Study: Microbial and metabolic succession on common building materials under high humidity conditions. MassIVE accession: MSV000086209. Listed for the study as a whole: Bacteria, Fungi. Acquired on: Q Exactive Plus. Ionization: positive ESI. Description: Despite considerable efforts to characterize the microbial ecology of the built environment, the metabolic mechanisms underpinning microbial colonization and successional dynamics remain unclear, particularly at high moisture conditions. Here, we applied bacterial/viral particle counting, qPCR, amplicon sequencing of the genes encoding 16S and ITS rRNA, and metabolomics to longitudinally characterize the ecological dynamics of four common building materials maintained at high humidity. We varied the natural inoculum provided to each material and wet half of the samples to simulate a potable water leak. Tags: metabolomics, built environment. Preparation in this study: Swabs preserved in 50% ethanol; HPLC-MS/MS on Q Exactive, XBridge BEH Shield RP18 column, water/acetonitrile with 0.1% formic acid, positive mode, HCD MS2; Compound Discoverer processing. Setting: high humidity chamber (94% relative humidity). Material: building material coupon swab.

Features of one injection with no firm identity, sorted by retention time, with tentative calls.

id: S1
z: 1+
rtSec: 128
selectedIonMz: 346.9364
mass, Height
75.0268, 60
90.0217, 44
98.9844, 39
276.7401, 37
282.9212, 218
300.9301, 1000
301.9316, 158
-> Likely inorganic or metal-containing ion.

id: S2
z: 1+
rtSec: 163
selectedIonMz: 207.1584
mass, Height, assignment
59.0499, 182, C3H7O+
73.0654, 1000, C4H9O+
116.9635, 70, 
160.9895, 61, 
166.9554, 70, 
178.9999, 110, 
-> Likely formula C10H22O4 ([M+H]+, ion C10H23O4+). Class: Organooxygen compounds. A better scan would help confirm this.
Chance of each structure for C10H22O4 [M+H]+: COCC(C)OCC(C)OCC(C)O (38%); 2-[2-(2-methoxypropoxy)propoxy]propan-1-ol, COC(C)COC(C)COC(C)CO (7%); 1-[2-(2-methoxypropoxy)propoxy]propan-2-ol, COC(C)COC(C)COCC(C)O (3%); 1-[2-(1-methoxypropan-2-yloxy)propoxy]propan-2-ol, COCC(C)OC(C)COCC(C)O (3%); 1-[1-(2-methoxypropoxy)propan-2-yloxy]propan-2-ol, COC(C)COCC(C)OCC(C)O (3%); not listed (46%)

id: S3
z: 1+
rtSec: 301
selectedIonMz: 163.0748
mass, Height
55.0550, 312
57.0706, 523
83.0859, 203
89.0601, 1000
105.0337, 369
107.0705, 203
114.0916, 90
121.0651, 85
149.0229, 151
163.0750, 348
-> The ion is C10H11O2+.

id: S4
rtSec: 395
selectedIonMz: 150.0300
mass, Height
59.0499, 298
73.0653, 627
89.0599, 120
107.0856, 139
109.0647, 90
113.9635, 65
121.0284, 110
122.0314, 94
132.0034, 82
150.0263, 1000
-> By mass alone: 89.0599 C4H9O2+, 73.0653 C4H9O+.

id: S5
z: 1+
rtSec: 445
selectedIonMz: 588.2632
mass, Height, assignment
131.0488, 88, C9H7O+
163.0749, 68, C10H11O2+
167.0698, 138, C9H11O3+
179.0701, 78, C10H11O3+
181.0489, 740, C9H9O4+
193.0853, 629, C11H13O3+
194.0890, 56, 
199.0597, 52, C9H11O5+
211.0958, 1000, C11H15O4+
212.0994, 61, 
-> [M+NH4]+ of C27H38O13; a weak lead is COc1cc(C(O)C(CO)Oc2c(OC)cc(CCCO)cc2OC)ccc1OC1OC(CO)C(O)C(O)C1O or something close to it. Class: Lignan glycosides.

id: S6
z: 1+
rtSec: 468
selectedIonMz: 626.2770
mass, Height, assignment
69.0340, 166, C4H5O+
97.0287, 157, C5H5O2+
99.0806, 89, C6H11O+
107.0492, 720, C7H7O+
133.0643, 453, C9H9O+
181.0485, 252, C9H9O4+
279.1376, 1000, C19H19O2+
297.1477, 756, C19H21O3+
303.1375, 141, C21H19O2+
345.1522, 118, C16H25O8+
-> Likely formula C30H40O13 ([M+NH4]+, ion C30H44NO13+). A better scan would help confirm this.

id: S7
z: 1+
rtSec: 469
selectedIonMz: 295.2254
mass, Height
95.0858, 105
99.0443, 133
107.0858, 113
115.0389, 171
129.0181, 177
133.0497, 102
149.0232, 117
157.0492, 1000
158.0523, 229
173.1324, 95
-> Ion formula probably C18H31O3+. Another ion of the same compound would help confirm this. Some main peaks are unassigned, so the spectrum may be mixed.

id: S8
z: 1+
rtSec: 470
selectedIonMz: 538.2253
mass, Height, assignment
85.0288, 92, C4H5O2+
131.0493, 87, C9H7O+
137.0594, 1000, C8H9O2+
163.0750, 156, C10H11O2+
263.1074, 91, C18H15O2+
279.1382, 75, C19H19O2+
291.1008, 211, C19H15O3+
305.1163, 96, 
323.1273, 231, 
341.1366, 315, C20H21O5+
-> [M+NH4]+ of C26H32O11; a weak lead is Matairesinoside, COc1cc(CC2COC(=O)C2Cc2ccc(OC3OC(CO)C(O)C(O)C3O)c(OC)c2)ccc1O or something close to it. Class: Lignan glycosides.
Chance of each structure for C26H32O11 [M+NH4]+: Matairesinoside, COc1cc(CC2COC(=O)C2Cc2ccc(OC3OC(CO)C(O)C(O)C3O)c(OC)c2)ccc1O (51%); Styraxlignolide d, COc1cc(CC2C(=O)OCC2Cc2ccc(OC3OC(CO)C(O)C(O)C3O)c(OC)c2)ccc1O (8%); not listed (41%)

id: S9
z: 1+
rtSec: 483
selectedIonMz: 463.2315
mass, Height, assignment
107.0492, 1000, C7H7O+
123.0798, 77, C8H11O+
131.0490, 81, C9H7O+
160.9595, 73, 
173.0602, 104, C11H9O2+
186.2211, 115, 
189.1279, 133, C13H17O+
349.1782, 72, C23H25O3+
359.0257, 94, 
360.0324, 76, 
-> [M+H]+ of C25H34O8; a weak lead is OCC1OC(OC(CCCCc2ccc(O)cc2)CCc2ccc(O)cc2)C(O)C(O)C1O or something close to it.
Chance of each structure for C25H34O8 [M+H]+: OCC1OC(OC(CCCCc2ccc(O)cc2)CCc2ccc(O)cc2)C(O)C(O)C1O (36%); OCC1OC(Oc2ccc(CCCCC(O)CCc3ccc(O)cc3)cc2)C(O)C(O)C1O (4%); not listed (60%)

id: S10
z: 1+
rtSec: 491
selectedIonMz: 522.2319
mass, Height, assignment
107.0494, 47, C7H7O+
133.0646, 219, C9H9O+
147.0811, 43, C10H11O+
153.0541, 42, C8H9O3+
177.0545, 138, C10H9O3+
179.0693, 44, C10H11O3+
187.0749, 31, 
193.0865, 47, C11H13O3+
325.1421, 1000, C20H21O4+
326.1462, 112, 
-> Likely formula C26H32O10 ([M+NH4]+, ion C26H36NO10+).
Chance of each structure for C26H32O10 [M+NH4]+: Myricatomentoside I, COc1c2ccc(c1OC1OC(CO)C(O)C(O)C1O)CCCCC(=O)CCc1ccc(O)c(c1)O2 (15%); COc1cc2ccc1Oc1cc(ccc1O)CCC(OC1OC(CO)C(O)C(O)C1O)CC(=O)CC2 (6%); not listed (79%)

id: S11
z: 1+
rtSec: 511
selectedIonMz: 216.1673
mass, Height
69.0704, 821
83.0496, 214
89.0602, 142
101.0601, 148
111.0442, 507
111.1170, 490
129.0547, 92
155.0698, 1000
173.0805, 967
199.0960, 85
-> Unknown.

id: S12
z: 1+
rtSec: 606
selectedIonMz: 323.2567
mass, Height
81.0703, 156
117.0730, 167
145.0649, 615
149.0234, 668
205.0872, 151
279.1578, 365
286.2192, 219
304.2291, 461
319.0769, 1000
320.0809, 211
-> The ion is C20H35O3+. A better scan would help confirm this. Some main peaks are unassigned, so the spectrum may be mixed.

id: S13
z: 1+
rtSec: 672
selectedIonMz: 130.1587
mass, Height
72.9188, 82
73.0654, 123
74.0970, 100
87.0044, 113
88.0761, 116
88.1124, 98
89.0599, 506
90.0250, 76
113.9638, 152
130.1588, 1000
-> The ion is C8H20N+.

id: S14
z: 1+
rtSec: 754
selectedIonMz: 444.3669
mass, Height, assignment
69.0705, 162, C5H9+
72.9177, 91, 
81.0702, 124, C6H9+
95.0858, 144, C7H11+
97.0651, 1000, C6H9O+
100.1122, 113, C6H14N+
125.0599, 676, C7H9O2+
143.0702, 361, C7H11O3+
165.8688, 89, 
296.2864, 93, 
-> Ion formula probably C25H50NO5+.

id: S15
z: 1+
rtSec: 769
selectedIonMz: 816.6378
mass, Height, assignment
57.0705, 95, C4H9+
71.0859, 100, C5H11+
89.0600, 1000, C4H9O2+
133.0857, 314, C6H13O3+
148.8180, 103, 
291.6820, 91, 
384.9624, 94, 
455.7708, 100, 
533.5852, 95, 
810.1996, 92, 
-> [M+NH4]+ of C42H86O13; a weak lead is CCCCCCCCCCCCCCCCCCOCCOCCOCCOCCOCCOCCOCCOCCOCCOCCOCCOCCO or something close to it.
Chance of each structure for C42H86O13 [M+NH4]+: CCCCCCCCCCCCCCCCCCOCCOCCOCCOCCOCCOCCOCCOCCOCCOCCOCCOCCO (34%); CCCCCCCCCCOCCOCCOCCOCCOCCOCCOCCOCCOCCOCCOCCOCCOCCCCCCCC (12%); CCCCCCCCCOCCOCCOCCOCCOCCOCCOCCOCCOCCOCCOCCOCCOCCCCCCCCC (11%); not listed (43%)

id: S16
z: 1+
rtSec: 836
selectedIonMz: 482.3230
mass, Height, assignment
67.0547, 49, C5H7+
81.0704, 130, C6H9+
95.0861, 48, C7H11+
97.1014, 55, C7H13+
98.9847, 63, H4O4P+
135.1168, 54, C10H15+
155.0106, 114, C3H8O5P+
183.0417, 132, C5H12O5P+
339.2873, 1000, C21H39O3+
340.2920, 154, 
-> Tentatively the lipid LPA 20:1 (C23H45O7P, [M+NH4]+). Another ion of the same compound would help confirm this.

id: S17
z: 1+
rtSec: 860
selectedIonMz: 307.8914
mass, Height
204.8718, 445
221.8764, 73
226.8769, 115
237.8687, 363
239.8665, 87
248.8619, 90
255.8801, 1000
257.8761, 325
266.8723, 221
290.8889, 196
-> Likely inorganic or metal-containing ion.
